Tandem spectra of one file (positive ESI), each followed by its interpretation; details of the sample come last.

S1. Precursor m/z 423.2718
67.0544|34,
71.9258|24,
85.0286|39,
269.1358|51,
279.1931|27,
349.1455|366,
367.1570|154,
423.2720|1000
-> The ion is C22H40NaO6+. Another ion of the same compound would help confirm this. RT = 5.9 min

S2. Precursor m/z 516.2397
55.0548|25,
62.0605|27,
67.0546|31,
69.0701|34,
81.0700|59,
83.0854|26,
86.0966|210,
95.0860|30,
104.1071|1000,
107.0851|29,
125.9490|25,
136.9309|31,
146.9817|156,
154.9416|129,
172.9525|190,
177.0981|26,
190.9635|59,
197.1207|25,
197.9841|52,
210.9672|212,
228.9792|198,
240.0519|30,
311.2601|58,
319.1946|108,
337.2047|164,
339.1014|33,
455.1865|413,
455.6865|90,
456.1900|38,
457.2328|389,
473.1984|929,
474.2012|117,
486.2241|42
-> Low-mass fragments fit 104.1071 C5H14NO+, 86.0966 C5H12N+, 81.0700 C6H9+. Possible markers: 104.1071 (choline), 86.0966 (leucine or isoleucine immonium). RT = 6.0 min

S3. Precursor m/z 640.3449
67.0546|189 C5H7+,
76.0391|45 C2H6NO2+,
81.0702|91 C6H9+,
86.0598|60 C4H8NO+,
91.0547|63 C7H7+,
93.0699|77 C7H9+,
95.0493|59 C6H7O+,
106.0653|88 C7H8N+,
109.1016|51 C8H13+,
122.0605|391 C7H8NO+,
140.0707|244 C7H10NO2+,
152.0703|178 C8H10NO2+,
188.0922|755 C8H14NO4+,
220.0376|169 C7H11NO5P+,
279.2810|53,
294.0735|49 C10H17NO7P+,
337.2741|1000 C21H37O3+,
338.2763|90,
437.7870|47,
516.3315|46 C23H51NO9P+ (C6H4O3 lost),
538.2910|175,
548.8306|50,
556.3033|199 C28H47NO8P+ (CH8O4 lost)
-> Ion C29H55NO12P+, likely [M+H]+ of C29H54NO12P; structure open. RT = 5.8 min.
Candidates for C29H54NO12P [M+H]+, with the chance of each: 0.39 CCCCCC=CCC=CCCCCCCCC(=O)OCC(O)COP(=O)(O)OCCNCC1(O)OCC(O)C(O)C1O | 0.27 CCCCCC=CCC=CCCCCCCCC(=O)OC(CO)COP(=O)(O)OCCNCC1(O)OCC(O)C(O)C1O | 0.06 Hexosyl LPE 18:2, CCCCCC=CCC=CCCCCCCCC(=O)OC(CO)COP(=O)(O)OCCNC1OC(CO)C(O)C(O)C1O | 0.28 other

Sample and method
Organism or sample type: Mus musculus
Instrument: Q Exactive
Study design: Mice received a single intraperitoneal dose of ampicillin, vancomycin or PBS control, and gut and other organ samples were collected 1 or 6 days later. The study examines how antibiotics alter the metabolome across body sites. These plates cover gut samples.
Extract: methanol-water (1:1)
Method: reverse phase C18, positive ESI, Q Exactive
Material: stomach
Study: ABX 3D Mouse Plates 1-16
Keywords: 3DMouse
